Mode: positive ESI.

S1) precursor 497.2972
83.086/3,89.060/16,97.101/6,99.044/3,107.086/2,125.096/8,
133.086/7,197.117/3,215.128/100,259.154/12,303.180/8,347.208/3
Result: C23H45O11+; most likely C23H44O11 as [M+H]+. No structure assigned. Elutes at 211 s.
Ranked candidates for C23H44O11 [M+H]+: O=C(CCCCCCCC(=O)OCCOCCOCCOCCO)OCCOCCOCCO (in silico), p=0.08; O=C(O)CCCCCCCC(=O)OCCOCCOCCOCCOCCOCCOCCO (in silico), p=0.05; other, p=0.87
Peak formulas, by exact mass: 303.180 C15H27O6+; 259.154 C13H23O5+; 215.128 C11H19O4+; 133.086 C6H13O3+; 125.096 C8H13O+; 97.101 C7H13+; 89.060 C4H9O2+

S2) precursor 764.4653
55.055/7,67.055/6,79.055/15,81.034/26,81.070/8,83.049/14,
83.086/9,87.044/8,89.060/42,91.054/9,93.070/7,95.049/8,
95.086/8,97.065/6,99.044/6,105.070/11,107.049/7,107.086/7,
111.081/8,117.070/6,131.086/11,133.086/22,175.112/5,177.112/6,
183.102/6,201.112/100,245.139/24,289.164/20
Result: Best ion formula, uncertain: C34H70NO17+. Elutes at 212 s.
Ranked candidates for C34H66O17 [M+NH4]+: O=C(O)CCCCCCC(=O)OCCOCCOCCOCCOCCOCCOCCOCCOCCOCCOCCOCCOCCO (in silico), p=0.17; other, p=0.83
Peak formulas, by exact mass: 289.164 C14H25O6+; 245.139 C12H21O5+; 201.112 C10H17O4+; 183.102 C10H15O3+; 177.112 C8H17O4+; 175.112 C12H15O+; 133.086 C6H13O3+; 131.086 C10H11+; 117.070 C9H9+; 111.081 C7H11O+; 107.086 C8H11+; 107.049 C7H7O+; 105.070 C8H9+; 99.044 C5H7O2+; 97.065 C6H9O+; 95.086 C7H11+; 95.049 C6H7O+; 93.070 C7H9+; 91.054 C7H7+; 89.060 C4H9O2+; 87.044 C4H7O2+; 83.086 C6H11+; 83.049 C5H7O+; 81.070 C6H9+; 81.034 C5H5O+; 79.055 C6H7+; 67.055 C5H7+; 55.055 C4H7+

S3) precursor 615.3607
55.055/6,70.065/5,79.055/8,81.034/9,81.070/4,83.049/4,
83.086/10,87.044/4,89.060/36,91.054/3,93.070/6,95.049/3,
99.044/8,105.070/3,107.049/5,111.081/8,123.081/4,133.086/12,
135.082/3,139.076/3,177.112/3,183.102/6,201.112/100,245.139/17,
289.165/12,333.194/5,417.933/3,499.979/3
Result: C28H55O14+; most likely C28H54O14 as [M+H]+. No structure assigned. Elutes at 206 s.
Ranked candidates for C28H54O14 [M+H]+: O=C(CCCCCCC(=O)OCCOCCOCCOCCOCCO)OCCOCCOCCOCCOCCO (in silico), p=0.09; O=C(O)CCCCCCC(=O)OCCOCCOCCOCCOCCOCCOCCOCCOCCOCCO (in silico), p=0.04; O=C(CCCCCCC(=O)OCCOCCOCCOCCOCCOCCO)OCCOCCOCCOCCO (in silico), p=0.03; other, p=0.84
Peak formulas, by exact mass: 289.165 C14H25O6+; 245.139 C12H21O5+; 201.112 C10H17O4+; 183.102 C10H15O3+; 133.086 C6H13O3+; 111.081 C7H11O+; 107.049 C7H7O+; 99.044 C5H7O2+; 93.070 C7H9+; 89.060 C4H9O2+; 87.044 C4H7O2+; 83.086 C6H11+; 81.034 C5H5O+; 79.055 C6H7+; 55.055 C4H7+

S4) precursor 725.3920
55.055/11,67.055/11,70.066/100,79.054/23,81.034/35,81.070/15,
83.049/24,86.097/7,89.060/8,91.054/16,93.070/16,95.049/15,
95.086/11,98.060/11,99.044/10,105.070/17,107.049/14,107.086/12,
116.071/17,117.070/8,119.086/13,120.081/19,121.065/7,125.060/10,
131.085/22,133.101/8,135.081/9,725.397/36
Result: By mass alone: 135.081 C9H11O+, 133.101 C10H13+, 131.085 C10H11+, 125.060 C7H9O2+, 121.065 C8H9O+, 120.081 C8H10N+, 119.086 C9H11+, 117.070 C9H9+, 116.071 C5H10NO2+, 107.086 C8H11+, 107.049 C7H7O+, 105.070 C8H9+, 99.044 C5H7O2+, 98.060 C5H8NO+, 95.086 C7H11+, 95.049 C6H7O+, 93.070 C7H9+, 91.054 C7H7+, 89.060 C4H9O2+, 86.097 C5H12N+, 83.049 C5H7O+, 81.070 C6H9+, 81.034 C5H5O+, 79.054 C6H7+, 70.066 C4H8N+, 67.055 C5H7+. Elutes at 210 s.

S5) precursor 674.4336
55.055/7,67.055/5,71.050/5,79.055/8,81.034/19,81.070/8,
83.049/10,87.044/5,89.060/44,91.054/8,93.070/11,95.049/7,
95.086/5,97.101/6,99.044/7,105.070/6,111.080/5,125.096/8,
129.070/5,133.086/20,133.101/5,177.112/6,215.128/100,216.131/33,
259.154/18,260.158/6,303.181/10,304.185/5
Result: By mass alone: 133.086 C6H13O3+, 125.096 C8H13O+, 111.080 C7H11O+, 105.070 C8H9+, 99.044 C5H7O2+, 97.101 C7H13+, 95.086 C7H11+, 95.049 C6H7O+, 93.070 C7H9+, 91.054 C7H7+, 89.060 C4H9O2+, 87.044 C4H7O2+, 83.049 C5H7O+, 81.070 C6H9+, 81.034 C5H5O+, 79.055 C6H7+, 55.055 C4H7+. Elutes at 218 s.

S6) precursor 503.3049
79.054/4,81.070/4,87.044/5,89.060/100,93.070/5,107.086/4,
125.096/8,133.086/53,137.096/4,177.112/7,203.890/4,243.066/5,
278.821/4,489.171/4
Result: [M+H]+ of C22H46O12; probably undecaethylene glycol, OCCOCCOCCOCCOCCOCCOCCOCCOCCOCCOCCO or a near isomer. Likely class: Organooxygen compounds. Elutes at 224 s.
Ranked candidates for C22H46O12 [M+H]+: undecaethylene glycol, OCCOCCOCCOCCOCCOCCOCCOCCOCCOCCOCCO, p=0.42; other, p=0.58
Peak formulas, by exact mass: 177.112 C8H17O4+; 137.096 C9H13O+; 133.086 C6H13O3+; 125.096 C8H13O+; 107.086 C8H11+; 93.070 C7H9+; 89.060 C4H9O2+; 87.044 C4H7O2+; 81.070 C6H9+

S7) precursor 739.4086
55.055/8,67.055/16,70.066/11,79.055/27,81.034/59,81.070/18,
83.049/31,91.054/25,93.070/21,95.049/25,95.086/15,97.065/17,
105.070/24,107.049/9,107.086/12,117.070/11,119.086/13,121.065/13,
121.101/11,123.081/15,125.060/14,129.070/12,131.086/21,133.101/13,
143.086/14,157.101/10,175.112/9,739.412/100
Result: By mass alone: 157.101 C12H13+, 143.086 C11H11+, 133.101 C10H13+, 131.086 C10H11+, 129.070 C10H9+, 125.060 C7H9O2+, 123.081 C8H11O+, 121.101 C9H13+, 121.065 C8H9O+, 119.086 C9H11+, 117.070 C9H9+, 107.086 C8H11+, 107.049 C7H7O+, 105.070 C8H9+, 97.065 C6H9O+, 95.086 C7H11+, 95.049 C6H7O+, 93.070 C7H9+, 91.054 C7H7+, 83.049 C5H7O+, 81.070 C6H9+, 81.034 C5H5O+, 79.055 C6H7+, 70.066 C4H8N+, 67.055 C5H7+, 55.055 C4H7+. Elutes at 221 s.

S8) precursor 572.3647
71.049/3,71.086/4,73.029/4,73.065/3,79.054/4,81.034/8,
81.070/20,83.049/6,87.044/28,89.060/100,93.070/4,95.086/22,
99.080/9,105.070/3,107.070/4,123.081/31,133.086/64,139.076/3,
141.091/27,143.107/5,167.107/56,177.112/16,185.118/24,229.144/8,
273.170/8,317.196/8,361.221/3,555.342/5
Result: Best ion formula, uncertain: C26H54NO12+. Elutes at 221 s.
Peak formulas, by exact mass: 273.170 C14H25O5+; 229.144 C12H21O4+; 185.118 C10H17O3+; 177.112 C8H17O4+; 167.107 C10H15O2+; 143.107 C8H15O2+; 141.091 C8H13O2+; 133.086 C6H13O3+; 123.081 C8H11O+; 99.080 C6H11O+; 95.086 C7H11+; 89.060 C4H9O2+; 87.044 C4H7O2+; 83.049 C5H7O+; 81.070 C6H9+; 81.034 C5H5O+; 73.029 C3H5O2+

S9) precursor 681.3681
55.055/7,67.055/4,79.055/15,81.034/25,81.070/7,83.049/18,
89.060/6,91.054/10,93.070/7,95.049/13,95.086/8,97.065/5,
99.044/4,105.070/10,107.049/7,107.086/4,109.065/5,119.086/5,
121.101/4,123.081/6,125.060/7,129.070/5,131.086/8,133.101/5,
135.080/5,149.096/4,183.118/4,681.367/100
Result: C30H58NaO15+; most likely C30H58O15 as [M+Na]+. No structure assigned. Another ion of the same compound would help confirm this. Elutes at 207 s.
Peak formulas, by exact mass: 681.367 C30H58NaO15+ (precursor); 183.118 C14H15+; 149.096 C10H13O+; 135.080 C9H11O+; 133.101 C10H13+; 131.086 C10H11+; 129.070 C10H9+; 125.060 C7H9O2+; 123.081 C8H11O+; 121.101 C9H13+; 119.086 C9H11+; 109.065 C7H9O+; 107.086 C8H11+; 107.049 C7H7O+; 105.070 C8H9+; 99.044 C5H7O2+; 97.065 C6H9O+; 95.086 C7H11+; 95.049 C6H7O+; 93.070 C7H9+; 91.054 C7H7+; 89.060 C4H9O2+; 83.049 C5H7O+; 81.070 C6H9+; 81.034 C5H5O+; 79.055 C6H7+; 67.055 C5H7+; 55.055 C4H7+

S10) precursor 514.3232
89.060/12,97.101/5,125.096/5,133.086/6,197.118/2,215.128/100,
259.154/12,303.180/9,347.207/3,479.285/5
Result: C23H48NO11+; most likely C23H44O11 as [M+NH4]+. No structure assigned. Elutes at 210 s.
Ranked candidates for C23H44O11 [M+NH4]+: O=C(O)CCCCCCCC(=O)OCCOCCOCCOCCOCCOCCOCCO (in silico), p=0.15; O=C(CCCCCCCC(=O)OCCOCCOCCOCCO)OCCOCCOCCO (in silico), p=0.07; other, p=0.78
Peak formulas, by exact mass: 479.285 C23H43O10+ loss of H2O + NH3; 259.154 C13H23O5+; 215.128 C11H19O4+; 133.086 C6H13O3+; 125.096 C8H13O+; 97.101 C7H13+; 89.060 C4H9O2+

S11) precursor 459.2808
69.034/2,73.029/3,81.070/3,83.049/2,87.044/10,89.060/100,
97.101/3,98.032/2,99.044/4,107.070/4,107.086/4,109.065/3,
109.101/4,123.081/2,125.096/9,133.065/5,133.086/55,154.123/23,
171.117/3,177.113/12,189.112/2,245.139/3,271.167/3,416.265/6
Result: [M+H]+ of C20H42O11, probably decaethylene glycol, OCCOCCOCCOCCOCCOCCOCCOCCOCCOCCO. Likely class: Organooxygen compounds. Elutes at 213 s.
Ranked candidates for C20H42O11 [M+H]+: decaethylene glycol, OCCOCCOCCOCCOCCOCCOCCOCCOCCOCCO, p=0.88; other, p=0.12
Peak formulas, by exact mass: 177.113 C8H17O4+ (*CCOCCOCCOCCO); 133.086 C6H13O3+ (*CCOCCOCCO); 133.065 C9H9O+; 125.096 C8H13O+; 89.060 C4H9O2+ (*CCOCCO); 87.044 C4H7O2+

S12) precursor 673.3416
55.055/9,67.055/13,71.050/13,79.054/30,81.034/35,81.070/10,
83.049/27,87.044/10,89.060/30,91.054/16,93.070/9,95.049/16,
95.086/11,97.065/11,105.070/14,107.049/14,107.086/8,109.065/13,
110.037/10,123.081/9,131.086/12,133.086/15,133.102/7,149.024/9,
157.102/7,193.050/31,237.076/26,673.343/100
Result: By mass alone: 157.102 C12H13+, 133.086 C6H13O3+, 131.086 C10H11+, 123.081 C8H11O+, 109.065 C7H9O+, 107.086 C8H11+, 107.049 C7H7O+, 105.070 C8H9+, 97.065 C6H9O+, 95.086 C7H11+, 95.049 C6H7O+, 93.070 C7H9+, 91.054 C7H7+, 89.060 C4H9O2+, 87.044 C4H7O2+, 83.049 C5H7O+, 81.070 C6H9+, 81.034 C5H5O+, 79.054 C6H7+, 71.050 C4H7O+, 67.055 C5H7+, 55.055 C4H7+. Formula candidates: C33H53O14+ 0.21. Elutes at 225 s.

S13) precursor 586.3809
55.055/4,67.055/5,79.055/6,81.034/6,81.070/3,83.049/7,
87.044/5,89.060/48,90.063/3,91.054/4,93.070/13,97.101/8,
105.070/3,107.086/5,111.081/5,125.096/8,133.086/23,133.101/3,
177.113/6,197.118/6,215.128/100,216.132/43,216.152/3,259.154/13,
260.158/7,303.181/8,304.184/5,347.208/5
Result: C27H56NO12+; most likely C27H52O12 as [M+NH4]+. No structure assigned. Elutes at 214 s.
Peak formulas, by exact mass: 303.181 C15H27O6+; 259.154 C13H23O5+; 215.128 C11H19O4+; 197.118 C11H17O3+; 177.113 C8H17O4+; 133.086 C6H13O3+; 125.096 C8H13O+; 111.081 C7H11O+; 107.086 C8H11+; 97.101 C7H13+; 93.070 C7H9+; 91.054 C7H7+; 89.060 C4H9O2+; 87.044 C4H7O2+; 83.049 C5H7O+; 81.034 C5H5O+; 79.055 C6H7+; 67.055 C5H7+; 55.055 C4H7+

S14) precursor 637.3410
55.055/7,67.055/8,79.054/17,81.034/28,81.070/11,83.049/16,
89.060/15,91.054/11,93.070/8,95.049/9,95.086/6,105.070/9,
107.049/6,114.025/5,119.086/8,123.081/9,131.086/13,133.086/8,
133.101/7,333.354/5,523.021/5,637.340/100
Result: C28H54NaO14+; most likely C28H54O14 as [M+Na]+. No structure assigned. Another ion of the same compound would help confirm this. Elutes at 206 s.
Peak formulas, by exact mass: 637.340 C28H54NaO14+ (precursor); 133.101 C10H13+; 133.086 C6H13O3+; 131.086 C10H11+; 123.081 C8H11O+; 119.086 C9H11+; 107.049 C7H7O+; 105.070 C8H9+; 95.086 C7H11+; 95.049 C6H7O+; 93.070 C7H9+; 91.054 C7H7+; 89.060 C4H9O2+; 83.049 C5H7O+; 81.070 C6H9+; 81.034 C5H5O+; 79.054 C6H7+; 67.055 C5H7+; 55.055 C4H7+

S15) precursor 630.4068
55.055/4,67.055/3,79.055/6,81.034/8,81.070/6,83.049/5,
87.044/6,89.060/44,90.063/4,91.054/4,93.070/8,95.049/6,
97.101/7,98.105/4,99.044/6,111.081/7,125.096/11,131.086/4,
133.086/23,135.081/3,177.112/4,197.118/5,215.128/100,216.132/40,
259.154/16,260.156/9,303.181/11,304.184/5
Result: Best ion formula, uncertain: C29H60NO13+. Elutes at 216 s.
Peak formulas, by exact mass: 303.181 C15H27O6+; 259.154 C13H23O5+; 215.128 C11H19O4+; 197.118 C11H17O3+; 133.086 C6H13O3+; 125.096 C8H13O+; 111.081 C7H11O+; 99.044 C5H7O2+; 97.101 C7H13+; 95.049 C6H7O+; 93.070 C7H9+; 91.054 C7H7+; 89.060 C4H9O2+; 87.044 C4H7O2+; 83.049 C5H7O+; 81.070 C6H9+; 81.034 C5H5O+; 79.055 C6H7+

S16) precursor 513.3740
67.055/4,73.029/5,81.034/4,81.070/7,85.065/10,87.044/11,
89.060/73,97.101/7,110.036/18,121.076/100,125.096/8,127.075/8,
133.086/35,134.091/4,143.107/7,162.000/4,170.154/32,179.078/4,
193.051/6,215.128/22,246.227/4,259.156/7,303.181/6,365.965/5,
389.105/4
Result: By mass alone: 170.154 C10H20NO+, 143.107 C8H15O2+, 133.086 C6H13O3+, 127.075 C7H11O2+, 125.096 C8H13O+, 97.101 C7H13+, 89.060 C4H9O2+, 87.044 C4H7O2+, 85.065 C5H9O+, 81.070 C6H9+. Elutes at 232 s.

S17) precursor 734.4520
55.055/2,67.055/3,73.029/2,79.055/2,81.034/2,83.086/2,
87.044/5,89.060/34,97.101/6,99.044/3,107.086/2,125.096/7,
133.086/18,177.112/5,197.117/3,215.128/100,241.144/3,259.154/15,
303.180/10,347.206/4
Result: C33H68NO16+; most likely C33H64O16 as [M+NH4]+. No structure assigned. Elutes at 220 s.
Peak formulas, by exact mass: 347.206 C17H31O7+; 303.180 C15H27O6+; 259.154 C13H23O5+; 215.128 C11H19O4+; 177.112 C8H17O4+; 133.086 C6H13O3+; 125.096 C8H13O+; 97.101 C7H13+; 89.060 C4H9O2+; 87.044 C4H7O2+

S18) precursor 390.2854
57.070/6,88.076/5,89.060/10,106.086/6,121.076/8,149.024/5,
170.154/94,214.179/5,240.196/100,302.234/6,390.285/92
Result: Formula candidates: C20H40NO6+ 0.87. Assuming C20H40NO6+: fragments: 302.234 C16H32NO4+, 240.196 C14H26NO2+, 214.179 C12H24NO2+, 170.154 C10H20NO+, 149.024 C8H5O3+, 89.060 C4H9O2+, 57.070 C4H9+. Elutes at 225 s.

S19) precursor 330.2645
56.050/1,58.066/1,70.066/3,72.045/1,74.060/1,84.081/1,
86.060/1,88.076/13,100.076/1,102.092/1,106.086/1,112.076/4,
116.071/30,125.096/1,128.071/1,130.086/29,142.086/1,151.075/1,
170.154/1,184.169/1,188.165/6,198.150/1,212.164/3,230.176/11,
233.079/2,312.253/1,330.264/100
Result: Best ion formula, uncertain: C18H36NO4+. This scan alone may not settle the call. Elutes at 208 s.
Peak formulas, by exact mass: 330.264 C18H36NO4+ (precursor); 230.176 C12H24NO3+; 212.164 C12H22NO2+; 188.165 C10H22NO2+; 130.086 C6H12NO2+; 116.071 C5H10NO2+; 112.076 C6H10NO+; 88.076 C4H10NO+; 86.060 C4H8NO+; 72.045 C3H6NO+; 70.066 C4H8N+

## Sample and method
Organism: Homo sapiens
MS platform: Q Exactive
Treatment: bacteriophage therapy with antibiotics
Material: saliva swab
Time: day 18
Method: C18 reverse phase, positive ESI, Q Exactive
Extract: methanol-water (4:1)
Clinical group: Staphylococcus aureus device infection
Title: Bacteriophage
